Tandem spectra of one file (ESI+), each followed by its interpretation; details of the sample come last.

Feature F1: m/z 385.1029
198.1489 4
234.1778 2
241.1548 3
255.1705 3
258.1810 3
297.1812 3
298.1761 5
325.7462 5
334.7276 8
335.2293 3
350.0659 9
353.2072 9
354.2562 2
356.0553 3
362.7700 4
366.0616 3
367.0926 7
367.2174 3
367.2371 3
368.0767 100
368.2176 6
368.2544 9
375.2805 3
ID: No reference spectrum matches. Tentative formulas, best first: C19H17N2O7+ 0.80. Assuming C19H17N2O7+: assigned ions: 368.0767 C19H14NO7+, 367.0926 C19H15N2O6+, 350.0659 C19H12NO6+. Mass differences fit NH3 to 368.0767. tR 58.6 min.

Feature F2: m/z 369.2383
210.1490 11 C12H20NO2+
227.1756 4 C12H23N2O2+
228.1595 5 C12H22NO3+
242.1751 6 C13H24NO3+
337.2122 100 C18H29N2O4+ (loss of CH4O)
350.0661 35
351.0692 74
ID: Ion formula probably C19H33N2O5+. Confidence 0.61. tR 58.7 min.

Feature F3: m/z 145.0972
62.8988 3
76.9593 3
85.9833 3
85.9979 3
88.9233 4
98.1190 3
100.1120 23
103.9556 25
116.0635 4
124.1173 4
128.0707 100 C6H10NO2+ (loss of NH3)
128.1436 9
131.9620 4
136.1667 4
ID: Tentatively Adipamide, NC(=O)CCCCC(N)=O (C6H12N2O2, [M+H]+). Confidence 0.63. tR 58.8 min.
Ranked candidates for C6H12N2O2 [M+H]+: Adipamide, NC(=O)CCCCC(N)=O, p=0.63; not listed, p=0.37

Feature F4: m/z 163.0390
133.0285 100 C8H5O2+ (loss of CH2O)
135.0441 22 C8H7O2+ (loss of CO)
163.0391 14 C9H7O3+ (precursor)
ID: C9H7O3+; most likely C9H6O3 as [M+H]+. No structure assigned. Confidence 0.75. tR 58.9 min.
Ranked candidates for C9H6O3 [M+H]+: 4-Methylphthalic anhydride, Cc1ccc2c(c1)C(=O)OC2=O, p=0.07; 1a,7b-dihydrooxireno[2,3-c]isochromen-3-one, O=C1OC2OC2c2ccccc21, p=0.05; not listed, p=0.88

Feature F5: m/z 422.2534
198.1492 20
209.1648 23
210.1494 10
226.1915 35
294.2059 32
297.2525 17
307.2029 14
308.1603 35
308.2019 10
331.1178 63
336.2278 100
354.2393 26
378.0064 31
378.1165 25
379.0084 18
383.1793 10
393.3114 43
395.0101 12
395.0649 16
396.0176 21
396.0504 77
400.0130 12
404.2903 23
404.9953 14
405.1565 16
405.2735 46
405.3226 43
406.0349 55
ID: Ion formula probably C23H36NO6+. Some main peaks are unassigned, so the spectrum may be mixed. tR 59.0 min.

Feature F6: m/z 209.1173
100.1121 13
127.0867 7
135.0805 100 C9H11O+ (loss of C3H6O2)
139.0866 11
209.1173 3 C12H17O3+ (precursor)
ID: C12H17O3+; most likely C12H16O3 as [M+H]+. No structure assigned. Confidence 0.88. tR 59.0 min.

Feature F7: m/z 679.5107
209.1655 2 C12H21N2O+
210.1494 1
326.2810 3 C18H36N3O2+
336.2289 4 C18H30N3O3+
337.2131 1
435.3342 10 C24H43N4O3+
436.3181 4 C24H42N3O4+
452.3608 6 C24H46N5O3+
453.3440 3 C24H45N4O4+
561.4139 1
562.3972 4 C30H52N5O5+
563.4015 1
569.4763 2
643.4926 4 C36H63N6O4+ (loss of 2 H2O)
644.4967 1
661.5032 41 C36H65N6O5+ (loss of H2O)
662.5067 14
663.5106 2
679.5125 100 C36H67N6O6+ (precursor)
ID: Tentatively O=C1CCCCC(=O)NCCCCCCNC(=O)CCCCC(=O)NCCCCCCNC(=O)CCCCC(=O)NCCCCCCN1 (C36H66N6O6, [M+H]+). Confidence 0.63. tR 59.3 min.
Ranked candidates for C36H66N6O6 [M+H]+: O=C1CCCCC(=O)NCCCCCCNC(=O)CCCCC(=O)NCCCCCCNC(=O)CCCCC(=O)NCCCCCCN1, p=0.63; not listed, p=0.37

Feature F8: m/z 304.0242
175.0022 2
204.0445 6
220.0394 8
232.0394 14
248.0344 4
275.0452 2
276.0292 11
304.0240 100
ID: Reads as metal adduct ion. Confidence 0.57. tR 59.4 min.

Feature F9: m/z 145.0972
62.9772 3
87.9168 4
91.9884 3
95.0305 3
100.0756 4 C5H10NO+ (loss of CH3NO)
100.1121 21
103.9555 16
111.0442 5
114.0297 3
120.0238 4
126.9537 3
128.0707 100 C6H10NO2+ (loss of NH3)
128.1432 7
131.9620 5
ID: Tentatively Adipamide, NC(=O)CCCCC(N)=O (C6H12N2O2, [M+H]+). Confidence 0.64. tR 59.4 min.
Ranked candidates for C6H12N2O2 [M+H]+: Adipamide, NC(=O)CCCCC(N)=O, p=0.64; not listed, p=0.36

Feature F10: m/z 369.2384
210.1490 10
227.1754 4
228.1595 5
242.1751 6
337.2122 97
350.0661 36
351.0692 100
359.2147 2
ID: Ion formula probably C19H33N2O5+. Some main peaks are unassigned, so the spectrum may be mixed. tR 59.4 min.

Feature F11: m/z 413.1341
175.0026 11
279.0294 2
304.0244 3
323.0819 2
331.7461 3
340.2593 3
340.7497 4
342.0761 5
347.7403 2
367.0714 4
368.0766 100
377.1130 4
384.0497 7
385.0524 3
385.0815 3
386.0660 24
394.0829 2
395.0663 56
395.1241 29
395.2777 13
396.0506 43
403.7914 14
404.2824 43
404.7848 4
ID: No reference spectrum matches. No formula scored well. Mass differences fit H2O to 395.1241, C2H7N to 368.0766. tR 59.5 min.

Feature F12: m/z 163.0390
133.0285 100 C8H5O2+ (loss of CH2O)
135.0441 20 C8H7O2+ (loss of CO)
145.0652 3
163.0390 14 C9H7O3+ (precursor)
ID: C9H7O3+; most likely C9H6O3 as [M+H]+. No structure assigned. Confidence 0.75. tR 59.5 min.
Ranked candidates for C9H6O3 [M+H]+: 4-Methylphthalic anhydride, Cc1ccc2c(c1)C(=O)OC2=O, p=0.07; 1a,7b-dihydrooxireno[2,3-c]isochromen-3-one, O=C1OC2OC2c2ccccc21, p=0.05; not listed, p=0.88

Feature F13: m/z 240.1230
87.8998 4
96.8902 3
112.0757 24 C6H10NO+
114.0913 6 C6H12NO+
128.0706 4 C6H10NO2+
147.1198 4
157.0783 4
160.2037 3
182.9590 3
194.1181 12 C11H16NO2+ (loss of CH2O2)
195.1228 19
198.1127 9 C10H16NO3+ (loss of C2H2O)
200.2260 3
204.1021 15 C12H14NO2+ (loss of 2 H2O)
208.1334 14
212.0705 8
213.8741 3
221.9610 5
222.0552 11
222.0756 4
222.1125 100 C12H16NO3+ (loss of H2O)
222.1488 5
222.9929 17
223.1441 46
223.9773 10
225.9828 4
231.0326 4
238.2770 4
ID: C12H18NO4+; most likely C12H17NO4 as [M+H]+. No structure assigned. Confidence 0.86. tR 59.7 min.

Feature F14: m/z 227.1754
100.1120 11 C6H14N+
117.1387 3
209.1647 100 C12H21N2O+ (loss of H2O)
227.1754 22 C12H23N2O2+ (precursor)
ID: C12H23N2O2+; most likely C12H22N2O2 as [M+H]+. No structure assigned. Confidence 0.80. tR 60.2 min.
Ranked candidates for C12H22N2O2 [M+H]+: 1,8-diazacyclotetradecane-2,7-dione, O=C1CCCCC(=O)NCCCCCCN1, p=0.12; not listed, p=0.88

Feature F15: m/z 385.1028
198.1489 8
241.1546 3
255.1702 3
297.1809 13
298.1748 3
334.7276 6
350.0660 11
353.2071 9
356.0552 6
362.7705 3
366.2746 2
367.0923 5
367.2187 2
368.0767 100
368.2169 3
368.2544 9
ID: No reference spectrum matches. Tentative formulas, best first: C19H17N2O7+ 0.80. Assuming C19H17N2O7+: peaks explained: 368.0767 C19H14NO7+, 367.0923 C19H15N2O6+, 350.0660 C19H12NO6+. Mass differences fit NH3 to 368.0767, H2O + NH3 to 350.0660. tR 60.2 min.

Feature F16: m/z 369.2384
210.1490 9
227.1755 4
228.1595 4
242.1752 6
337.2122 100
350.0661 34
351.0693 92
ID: Ion formula probably C19H33N2O5+. Some main peaks are unassigned, so the spectrum may be mixed. tR 60.3 min.

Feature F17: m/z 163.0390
107.0852 3
121.0649 4
121.1012 3
133.0285 100 C8H5O2+ (loss of CH2O)
135.0441 18 C8H7O2+ (loss of CO)
145.0648 22
163.0390 17 C9H7O3+ (precursor)
ID: Ion formula probably C9H7O3+. This spectrum alone may not be enough to confirm it. Confidence 0.75. tR 60.7 min.

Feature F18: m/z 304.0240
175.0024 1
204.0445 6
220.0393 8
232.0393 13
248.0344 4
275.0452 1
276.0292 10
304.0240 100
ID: Reads as metal adduct ion. Confidence 0.57. tR 60.8 min.

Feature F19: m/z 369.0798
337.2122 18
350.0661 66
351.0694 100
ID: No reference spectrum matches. Tentative formulas, best first: C19H18N2O2PS+ 0.10. Mass differences fit H2O to 351.0694. tR 60.8 min.

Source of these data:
Source given for the study: environmental samples
MS platform: LTQ Orbitrap Velos Pro
Run details: time: day 0; health: hydraulic fracturing impacted; material: stream water; setting: Alex Branch stream; microcosm type: abiotic; treatment: DBNPA biocide
Data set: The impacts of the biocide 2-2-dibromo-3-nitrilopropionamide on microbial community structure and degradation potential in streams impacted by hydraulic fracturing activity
